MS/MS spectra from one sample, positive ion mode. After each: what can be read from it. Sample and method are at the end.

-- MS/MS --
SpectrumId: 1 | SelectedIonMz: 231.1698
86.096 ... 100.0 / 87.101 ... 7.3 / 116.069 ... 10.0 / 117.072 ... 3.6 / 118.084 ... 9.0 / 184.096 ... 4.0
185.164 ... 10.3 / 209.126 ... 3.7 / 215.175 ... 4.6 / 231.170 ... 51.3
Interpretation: [M+H]+ of C11H22N2O3; probably ValylIsoleucine, CCC(C)C(NC(=O)C(N)C(C)C)C(=O)O or a near isomer. This scan alone may not settle the call. Observed at 0.9 min.
Peak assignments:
- 86.096: C5H12N+
- 185.164: C10H21N2O+ (CH2O2 lost)
- 231.170: C11H23N2O3+ (precursor)

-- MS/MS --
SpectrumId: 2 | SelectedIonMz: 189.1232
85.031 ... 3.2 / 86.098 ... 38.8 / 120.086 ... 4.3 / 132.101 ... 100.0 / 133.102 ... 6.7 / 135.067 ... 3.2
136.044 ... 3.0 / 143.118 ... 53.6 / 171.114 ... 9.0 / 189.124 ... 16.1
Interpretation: Ion C8H17N2O3+, likely [M+H]+ of C8H16N2O3; structure open. Class: Carboxylic acids and derivatives. This scan alone may not settle the call. Observed at 0.6 min.
Ranked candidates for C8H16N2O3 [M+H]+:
- Gly-Leu, CC(C)CC(NC(=O)CN)C(=O)O, p=0.30
- other, p=0.70
Peak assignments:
- 132.101: C6H14NO2+ (C2H3NO lost)
- 143.118: C7H15N2O+ (CH2O2 lost)
- 189.124: C8H17N2O3+ (precursor)

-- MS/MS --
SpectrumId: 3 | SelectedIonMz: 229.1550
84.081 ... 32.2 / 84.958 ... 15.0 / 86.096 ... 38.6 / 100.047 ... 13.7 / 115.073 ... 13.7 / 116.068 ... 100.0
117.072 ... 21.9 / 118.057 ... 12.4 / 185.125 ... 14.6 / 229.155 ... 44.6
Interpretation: Ion C11H21N2O3+, likely [M+H]+ of C11H20N2O3; structure open. Some main peaks are unassigned, so the spectrum may be mixed. Observed at 1.0 min.

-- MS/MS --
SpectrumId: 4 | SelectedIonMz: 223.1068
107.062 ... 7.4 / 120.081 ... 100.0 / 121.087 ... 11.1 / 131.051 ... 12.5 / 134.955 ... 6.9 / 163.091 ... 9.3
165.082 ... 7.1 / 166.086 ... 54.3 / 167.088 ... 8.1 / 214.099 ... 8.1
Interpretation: Tentatively Glycyl-phenylalanine, NCC(=O)NC(Cc1ccccc1)C(=O)O or a related isomer (C11H14N2O3, [M+H]+). Class: Carboxylic acids and derivatives. Observed at 0.9 min.
Ranked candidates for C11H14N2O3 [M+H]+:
- Glycyl-phenylalanine, NCC(=O)NC(Cc1ccccc1)C(=O)O, p=0.56
- other, p=0.44
Peak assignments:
- 120.081: C8H10N+
- 166.086: C9H12NO2+ (C2H3NO lost)

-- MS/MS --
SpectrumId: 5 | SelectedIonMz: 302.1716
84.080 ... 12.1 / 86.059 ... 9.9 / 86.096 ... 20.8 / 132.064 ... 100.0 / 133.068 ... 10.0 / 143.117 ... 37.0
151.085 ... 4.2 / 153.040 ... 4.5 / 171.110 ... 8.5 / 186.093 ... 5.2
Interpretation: Ion C13H24N3O5+, likely [M+H]+ of C13H23N3O5; structure open. This scan alone may not settle the call. Observed at 0.7 min.
Ranked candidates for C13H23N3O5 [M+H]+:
- CC(C)CC(NC(=O)CN)C(=O)N1CC(O)CC1C(=O)O, p=0.23
- CC(C)CC(NC(=O)CN)C(=O)N1CCC(O)C1C(=O)O, p=0.04
- CCC(C)C(NC(=O)CN)C(=O)N1CC(O)CC1C(=O)O (in silico), p=0.03
- other, p=0.70
Peak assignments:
- 84.080: C5H10N+
- 86.059: C4H8NO+
- 86.096: C5H12N+
- 132.064: C5H10NO3+
- 143.117: C7H15N2O+

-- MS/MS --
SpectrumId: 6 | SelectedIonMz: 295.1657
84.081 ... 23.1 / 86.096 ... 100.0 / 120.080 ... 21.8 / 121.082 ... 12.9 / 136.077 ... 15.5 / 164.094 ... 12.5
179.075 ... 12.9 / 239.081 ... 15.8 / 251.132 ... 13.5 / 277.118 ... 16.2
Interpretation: Ion C15H23N2O4+, likely [M+H]+ of C15H22N2O4; structure open. Observed at 1.0 min.
Peak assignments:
- 84.081: C5H10N+
- 86.096: C5H12N+
- 120.080: C8H10N+
- 164.094: C9H12N2O+•

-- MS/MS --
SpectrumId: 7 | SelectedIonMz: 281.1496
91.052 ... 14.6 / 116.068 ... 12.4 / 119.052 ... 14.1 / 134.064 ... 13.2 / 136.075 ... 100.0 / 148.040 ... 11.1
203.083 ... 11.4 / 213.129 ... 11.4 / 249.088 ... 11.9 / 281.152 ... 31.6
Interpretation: Tentatively Tyrosyl-Valine, CC(C)C(NC(=O)C(N)Cc1ccc(O)cc1)C(=O)O or a related isomer (C14H20N2O4, [M+H]+). Class: Carboxylic acids and derivatives. Observed at 0.7 min.
Ranked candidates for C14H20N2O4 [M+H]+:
- Tyrosyl-Valine, CC(C)C(NC(=O)C(N)Cc1ccc(O)cc1)C(=O)O, p=0.23
- other, p=0.77
Peak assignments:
- 136.075: C8H10NO+
- 148.040: C8H6NO2+
- 281.152: C14H21N2O4+ (precursor)

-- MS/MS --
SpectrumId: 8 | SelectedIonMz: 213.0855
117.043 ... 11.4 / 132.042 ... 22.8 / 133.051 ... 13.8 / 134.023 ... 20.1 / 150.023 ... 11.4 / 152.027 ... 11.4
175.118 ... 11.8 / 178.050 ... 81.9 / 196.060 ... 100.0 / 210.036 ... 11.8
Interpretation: Best ion formula, uncertain: C9H13N2O4+. This scan alone may not settle the call. Observed at 0.9 min.
Peak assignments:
- 133.051: C8H7NO+•
- 134.023: C7H4NO2+ (C2H9NO2 lost)
- 178.050: C9H8NO3+ (H2O + NH3 lost)
- 196.060: C9H10NO4+ (NH3 lost)

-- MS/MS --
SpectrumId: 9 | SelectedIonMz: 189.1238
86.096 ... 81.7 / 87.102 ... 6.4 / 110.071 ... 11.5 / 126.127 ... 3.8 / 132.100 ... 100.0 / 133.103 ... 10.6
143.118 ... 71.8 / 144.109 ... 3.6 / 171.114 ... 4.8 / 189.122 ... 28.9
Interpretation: Ion C8H17N2O3+, likely [M+H]+ of C8H16N2O3; structure open. This scan alone may not settle the call. Observed at 0.6 min.
Ranked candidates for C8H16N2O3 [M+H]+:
- Gly-Leu, CC(C)CC(NC(=O)CN)C(=O)O, p=0.30
- other, p=0.70
Peak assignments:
- 86.096: C5H12N+
- 143.118: C7H15N2O+ (CH2O2 lost)
- 189.122: C8H17N2O3+ (precursor)

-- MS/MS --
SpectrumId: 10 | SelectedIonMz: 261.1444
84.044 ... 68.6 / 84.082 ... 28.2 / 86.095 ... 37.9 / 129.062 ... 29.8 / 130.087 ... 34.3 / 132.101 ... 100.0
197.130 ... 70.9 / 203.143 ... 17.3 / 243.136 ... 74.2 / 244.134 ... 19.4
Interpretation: Ion C11H21N2O5+, likely [M+H]+ of C11H20N2O5; structure open. Observed at 0.7 min.

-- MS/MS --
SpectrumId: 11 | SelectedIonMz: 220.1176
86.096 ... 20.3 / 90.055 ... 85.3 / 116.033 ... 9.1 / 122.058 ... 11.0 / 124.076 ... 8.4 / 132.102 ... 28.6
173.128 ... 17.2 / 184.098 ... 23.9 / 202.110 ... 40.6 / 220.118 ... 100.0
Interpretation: Likely pantothenic acid, CC(C)(CO)C(O)C(=O)NCCC(=O)O (C9H17NO5, [M+H]+). Class: Organooxygen compounds. This scan alone may not settle the call. Observed at 0.6 min.
Ranked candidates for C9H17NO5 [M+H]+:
- pantothenic acid, CC(C)(CO)C(O)C(=O)NCCC(=O)O, p=0.84
- other, p=0.16
Peak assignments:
- 86.096: C5H12N+
- 90.055: C3H8NO2+
- 116.033: C4H6NO3+
- 124.076: C7H10NO+ (C2H8O4 lost)
- 132.102: C6H14NO2+ (C3H4O3 lost)
- 220.118: C9H18NO5+ (precursor)

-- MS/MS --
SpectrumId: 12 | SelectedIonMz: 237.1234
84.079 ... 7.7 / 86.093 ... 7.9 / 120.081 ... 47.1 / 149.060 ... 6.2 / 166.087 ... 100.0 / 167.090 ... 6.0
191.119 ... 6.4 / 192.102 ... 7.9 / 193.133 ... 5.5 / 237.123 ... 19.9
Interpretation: The ion is C12H17N2O3+. This scan alone may not settle the call. Observed at 0.9 min.

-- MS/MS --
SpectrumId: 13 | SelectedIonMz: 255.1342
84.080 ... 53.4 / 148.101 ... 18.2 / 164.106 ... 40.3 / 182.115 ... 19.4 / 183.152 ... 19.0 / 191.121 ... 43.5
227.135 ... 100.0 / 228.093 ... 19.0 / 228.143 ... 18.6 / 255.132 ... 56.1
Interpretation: Best ion formula, uncertain: C12H19N2O4+. This scan alone may not settle the call. Some main peaks are unassigned, so the spectrum may be mixed. Observed at 0.7 min.

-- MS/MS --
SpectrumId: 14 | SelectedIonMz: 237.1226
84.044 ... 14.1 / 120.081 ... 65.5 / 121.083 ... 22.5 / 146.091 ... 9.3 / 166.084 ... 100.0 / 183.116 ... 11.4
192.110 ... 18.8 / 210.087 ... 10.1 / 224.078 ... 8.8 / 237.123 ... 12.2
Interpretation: The ion is C12H17N2O3+. Some main peaks are unassigned, so the spectrum may be mixed. Observed at 0.9 min.

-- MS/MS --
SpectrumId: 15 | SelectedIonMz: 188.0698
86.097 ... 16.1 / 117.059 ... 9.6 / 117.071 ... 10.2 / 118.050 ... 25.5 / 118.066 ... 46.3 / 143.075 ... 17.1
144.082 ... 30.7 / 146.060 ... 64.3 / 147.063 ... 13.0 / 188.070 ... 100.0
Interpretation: Best ion formula, uncertain: C11H10NO2+. Observed at 0.9 min.

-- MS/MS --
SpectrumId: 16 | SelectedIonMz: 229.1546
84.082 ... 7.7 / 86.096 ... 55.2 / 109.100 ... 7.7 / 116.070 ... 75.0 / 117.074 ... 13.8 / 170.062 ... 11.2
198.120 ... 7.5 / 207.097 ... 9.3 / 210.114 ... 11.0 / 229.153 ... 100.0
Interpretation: Ion C11H21N2O3+, likely [M+H]+ of C11H20N2O3; structure open. Class: Carboxylic acids and derivatives. Observed at 1.0 min.
Ranked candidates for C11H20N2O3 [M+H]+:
- H-Ile-Pro-OH, CCC(C)C(N)C(=O)N1CCCC1C(=O)O, p=0.14
- Leucylproline, CC(C)CC(N)C(=O)N1CCCC1C(=O)O, p=0.09
- other, p=0.77
Peak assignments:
- 86.096: C5H12N+
- 116.070: C5H10NO2+
- 229.153: C11H21N2O3+ (precursor)

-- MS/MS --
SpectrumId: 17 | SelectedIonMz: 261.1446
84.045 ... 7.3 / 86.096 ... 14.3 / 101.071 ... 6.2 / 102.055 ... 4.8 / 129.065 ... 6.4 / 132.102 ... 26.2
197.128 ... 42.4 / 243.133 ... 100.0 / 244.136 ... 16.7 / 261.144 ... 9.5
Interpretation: Tentatively Glu-Leu, CC(C)CC(NC(=O)C(N)CCC(=O)O)C(=O)O or a related isomer (C11H20N2O5, [M+H]+). Class: Carboxylic acids and derivatives. Observed at 0.7 min.
Ranked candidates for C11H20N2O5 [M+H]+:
- Glu-Leu, CC(C)CC(NC(=O)C(N)CCC(=O)O)C(=O)O, p=0.18
- glutamylisoleucine, CCC(C)C(NC(=O)C(N)CCC(=O)O)C(=O)O, p=0.14
- gamma-Glutamylleucine, CC(C)CC(NC(=O)CCC(N)C(=O)O)C(=O)O, p=0.05
- other, p=0.63
Peak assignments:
- 84.045: C4H6NO+
- 86.096: C5H12N+
- 101.071: C4H9N2O+
- 102.055: C4H8NO2+
- 129.065: C5H9N2O2+
- 132.102: C6H14NO2+
- 197.128: C10H17N2O2+ (CH2O2 + H2O lost)
- 243.133: C11H19N2O4+ (H2O lost)
- 261.144: C11H21N2O5+ (precursor)

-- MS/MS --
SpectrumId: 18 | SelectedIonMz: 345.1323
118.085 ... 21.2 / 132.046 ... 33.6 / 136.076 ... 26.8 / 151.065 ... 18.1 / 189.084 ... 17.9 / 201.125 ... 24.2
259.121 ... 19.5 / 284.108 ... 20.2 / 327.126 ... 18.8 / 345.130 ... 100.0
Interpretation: Unknown. Observed at 0.9 min.

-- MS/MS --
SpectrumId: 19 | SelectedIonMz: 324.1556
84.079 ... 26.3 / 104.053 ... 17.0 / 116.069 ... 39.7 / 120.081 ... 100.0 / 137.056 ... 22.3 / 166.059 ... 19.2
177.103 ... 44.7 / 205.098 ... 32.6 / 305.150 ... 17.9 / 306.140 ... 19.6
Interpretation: Small ions: 120.081 C8H10N+. Often a marker: 120.081 (phenylalanine immonium); isomers are possible. Observed at 0.9 min.

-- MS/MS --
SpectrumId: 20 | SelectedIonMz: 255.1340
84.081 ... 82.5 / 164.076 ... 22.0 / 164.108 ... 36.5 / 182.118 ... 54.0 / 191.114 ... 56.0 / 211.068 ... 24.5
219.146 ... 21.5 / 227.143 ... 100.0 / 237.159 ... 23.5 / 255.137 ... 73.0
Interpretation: Small ions: 84.081 C5H10N+. Often a marker: 84.081 (lysine or pipecolate immonium); isomers are possible. Observed at 0.7 min.

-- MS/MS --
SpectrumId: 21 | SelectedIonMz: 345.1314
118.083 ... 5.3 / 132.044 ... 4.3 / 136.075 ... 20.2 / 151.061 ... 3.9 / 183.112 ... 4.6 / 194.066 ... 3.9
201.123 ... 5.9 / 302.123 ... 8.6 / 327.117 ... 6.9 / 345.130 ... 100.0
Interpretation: Small ions: 151.061 C6H7N4O+, 136.075 C8H10NO+. Often a marker: 136.075 (tyrosine immonium); isomers are possible. Observed at 0.9 min.

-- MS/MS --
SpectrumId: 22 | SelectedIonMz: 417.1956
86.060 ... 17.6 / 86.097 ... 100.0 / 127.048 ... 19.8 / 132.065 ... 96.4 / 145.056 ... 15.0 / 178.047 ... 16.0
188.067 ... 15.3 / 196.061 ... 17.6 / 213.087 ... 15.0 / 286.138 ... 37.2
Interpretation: Small ions: 132.065 C5H10NO3+, 86.097 C5H12N+, 86.060 C4H8NO+. Often a marker: 86.097 (leucine or isoleucine immonium); isomers are possible. Observed at 0.9 min.

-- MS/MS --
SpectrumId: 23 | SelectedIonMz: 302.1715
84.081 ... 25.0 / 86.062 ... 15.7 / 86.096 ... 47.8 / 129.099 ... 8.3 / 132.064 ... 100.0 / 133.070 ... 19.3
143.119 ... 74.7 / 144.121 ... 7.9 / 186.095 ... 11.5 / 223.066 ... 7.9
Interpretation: Best ion formula, uncertain: C13H24N3O5+. Class: Carboxylic acids and derivatives. Observed at 0.7 min.
Ranked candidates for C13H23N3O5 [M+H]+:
- CC(C)CC(NC(=O)CN)C(=O)N1CC(O)CC1C(=O)O, p=0.21
- CCC(C)C(NC(=O)CN)C(=O)N1CC(O)CC1C(=O)O (in silico), p=0.03
- other, p=0.76
Peak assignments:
- 84.081: C5H10N+
- 86.096: C5H12N+
- 132.064: C5H10NO3+

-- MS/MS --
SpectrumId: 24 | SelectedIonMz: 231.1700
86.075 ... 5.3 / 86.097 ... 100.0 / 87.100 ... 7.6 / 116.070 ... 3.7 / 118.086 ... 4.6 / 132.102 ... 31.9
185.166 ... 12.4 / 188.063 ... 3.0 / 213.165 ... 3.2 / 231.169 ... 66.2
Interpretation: Ion C11H23N2O3+, likely [M+H]+ of C11H22N2O3; structure open. Class: Carboxylic acids and derivatives. This scan alone may not settle the call. Observed at 0.9 min.
Ranked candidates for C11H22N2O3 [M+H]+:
- CCCCNCC(=O)NC(C(=O)O)C(C)C, p=0.30
- H-Ile-Val-OH, CCC(C)C(N)C(=O)NC(C(=O)O)C(C)C, p=0.03
- Valylleucine, CC(C)CC(NC(=O)C(N)C(C)C)C(=O)O, p=0.03
- other, p=0.64
Peak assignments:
- 86.097: C5H12N+
- 118.086: C5H12NO2+
- 132.102: C6H14NO2+ (C5H9NO lost)
- 231.169: C11H23N2O3+ (precursor)

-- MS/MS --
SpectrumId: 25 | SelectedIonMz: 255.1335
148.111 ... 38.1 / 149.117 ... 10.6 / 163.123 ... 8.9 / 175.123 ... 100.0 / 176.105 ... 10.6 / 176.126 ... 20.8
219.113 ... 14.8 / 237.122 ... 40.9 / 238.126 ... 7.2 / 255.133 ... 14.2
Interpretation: Tentatively pyrraline, NC(CCCCn1c(C=O)ccc1CO)C(=O)O (C12H18N2O4, [M+H]+). Observed at 0.8 min.
Ranked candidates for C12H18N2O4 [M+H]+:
- pyrraline, NC(CCCCn1c(C=O)ccc1CO)C(=O)O, p=0.64
- NCCCCC(C(=O)O)n1c(C=O)ccc1CO (in silico), p=0.03
- other, p=0.33
Peak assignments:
- 148.111: C10H14N+
- 163.123: C10H15N2+ (C2H4O4 lost)
- 175.123: C11H15N2+ (CH4O4 lost)
- 219.113: C12H15N2O2+ (2 H2O lost)
- 237.122: C12H17N2O3+ (H2O lost)
- 255.133: C12H19N2O4+ (precursor)

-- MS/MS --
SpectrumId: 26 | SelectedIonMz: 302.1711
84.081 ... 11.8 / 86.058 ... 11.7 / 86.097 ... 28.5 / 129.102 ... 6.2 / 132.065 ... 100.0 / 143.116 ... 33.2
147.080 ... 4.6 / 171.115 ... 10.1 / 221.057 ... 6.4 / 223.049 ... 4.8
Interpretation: Ion C13H24N3O5+, likely [M+H]+ of C13H23N3O5; structure open. This scan alone may not settle the call. Observed at 0.7 min.
Ranked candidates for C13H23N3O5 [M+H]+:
- CC(C)CC(NC(=O)CN)C(=O)N1CC(O)CC1C(=O)O, p=0.23
- CC(C)CC(NC(=O)CN)C(=O)N1CCC(O)C1C(=O)O, p=0.04
- CCC(C)C(NC(=O)CN)C(=O)N1CC(O)CC1C(=O)O (in silico), p=0.03
- other, p=0.70
Peak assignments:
- 84.081: C5H10N+
- 86.097: C5H12N+
- 129.102: C6H13N2O+
- 132.065: C5H10NO3+
- 147.080: C10H11O+

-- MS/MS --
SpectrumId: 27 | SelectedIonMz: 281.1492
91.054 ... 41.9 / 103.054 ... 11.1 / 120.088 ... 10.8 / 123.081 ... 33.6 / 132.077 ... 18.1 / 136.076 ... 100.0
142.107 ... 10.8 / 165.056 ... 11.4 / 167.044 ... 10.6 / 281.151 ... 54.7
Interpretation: Small ions: 136.076 C8H10NO+, 103.054 C8H7+, 91.054 C7H7+. Often a marker: 136.076 (tyrosine immonium), 91.054 (benzyl or tropylium); isomers are possible. Observed at 0.6 min.

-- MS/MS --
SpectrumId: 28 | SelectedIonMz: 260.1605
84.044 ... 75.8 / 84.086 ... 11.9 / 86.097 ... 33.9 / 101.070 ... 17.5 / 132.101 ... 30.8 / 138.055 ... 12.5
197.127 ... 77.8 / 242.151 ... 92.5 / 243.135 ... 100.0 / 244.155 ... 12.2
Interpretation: Ion C11H22N3O4+, likely [M+H]+ of C11H21N3O4; structure open. Observed at 0.6 min.

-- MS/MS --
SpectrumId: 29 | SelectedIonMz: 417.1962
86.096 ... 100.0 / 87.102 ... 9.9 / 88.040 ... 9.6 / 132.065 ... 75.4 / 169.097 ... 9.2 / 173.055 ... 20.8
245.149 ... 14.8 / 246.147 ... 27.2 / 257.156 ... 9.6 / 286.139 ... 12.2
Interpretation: Small ions: 173.055 C6H9N2O4+, 169.097 C8H13N2O2+, 132.065 C5H10NO3+, 86.096 C5H12N+. Often a marker: 86.096 (leucine or isoleucine immonium); isomers are possible. Observed at 0.9 min.

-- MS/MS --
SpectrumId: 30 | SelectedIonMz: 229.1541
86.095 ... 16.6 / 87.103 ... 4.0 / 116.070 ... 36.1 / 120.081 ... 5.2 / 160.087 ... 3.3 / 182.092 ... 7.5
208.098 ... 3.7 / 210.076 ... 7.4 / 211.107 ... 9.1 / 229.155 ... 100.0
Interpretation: Ion C11H21N2O3+, likely [M+H]+ of C11H20N2O3; structure open. Class: Carboxylic acids and derivatives. Observed at 0.8 min.
Ranked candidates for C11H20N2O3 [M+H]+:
- H-Ile-Pro-OH, CCC(C)C(N)C(=O)N1CCCC1C(=O)O, p=0.12
- Leucylproline, CC(C)CC(N)C(=O)N1CCCC1C(=O)O, p=0.11
- other, p=0.77
Peak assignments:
- 116.070: C5H10NO2+
- 120.081: C8H10N+
- 182.092: C10H14O3+•
- 229.155: C11H21N2O3+ (precursor)

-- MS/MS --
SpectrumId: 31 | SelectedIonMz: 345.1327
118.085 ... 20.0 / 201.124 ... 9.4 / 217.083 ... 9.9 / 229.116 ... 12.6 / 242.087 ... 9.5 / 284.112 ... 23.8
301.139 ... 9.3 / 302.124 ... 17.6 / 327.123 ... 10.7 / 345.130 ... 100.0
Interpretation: Losses from the precursor: H2O to 327.123. Observed at 0.9 min.

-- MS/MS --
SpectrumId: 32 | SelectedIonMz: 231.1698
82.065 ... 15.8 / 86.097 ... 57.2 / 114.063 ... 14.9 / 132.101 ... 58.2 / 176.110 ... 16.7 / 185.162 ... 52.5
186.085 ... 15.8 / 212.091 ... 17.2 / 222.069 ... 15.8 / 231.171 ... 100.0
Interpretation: Ion C11H23N2O3+, likely [M+H]+ of C11H22N2O3; structure open. Observed at 0.8 min.

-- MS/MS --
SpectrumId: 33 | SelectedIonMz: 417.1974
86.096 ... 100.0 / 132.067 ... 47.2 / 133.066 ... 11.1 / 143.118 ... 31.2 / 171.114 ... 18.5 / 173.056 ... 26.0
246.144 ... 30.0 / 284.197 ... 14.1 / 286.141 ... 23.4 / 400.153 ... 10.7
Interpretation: Best ion formula, uncertain: C17H29N4O8+. Observed at 0.9 min.
Ranked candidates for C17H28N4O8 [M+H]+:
- CCC(C)C(NC(=O)C(CC(=O)O)NC(=O)CN)C(=O)N1CC(O)CC1C(=O)O (in silico), p=0.16
- other, p=0.84
Peak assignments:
- 86.096: C5H12N+
- 132.067: C8H8N2+•
- 143.118: C7H15N2O+
- 173.056: C6H9N2O4+
- 246.144: C10H20N3O4+

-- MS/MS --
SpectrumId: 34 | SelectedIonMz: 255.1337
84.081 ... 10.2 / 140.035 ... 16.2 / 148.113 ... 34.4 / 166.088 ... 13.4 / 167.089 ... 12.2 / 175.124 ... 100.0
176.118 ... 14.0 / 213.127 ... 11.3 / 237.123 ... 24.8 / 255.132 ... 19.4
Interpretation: The ion is C12H19N2O4+. Observed at 0.8 min.

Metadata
Species: Homo sapiens
Instrument: maXis
Method: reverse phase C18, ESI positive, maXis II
Material: feces
Extract: methanol-water (1:1)
Clinical group: healthy
Project: twin study
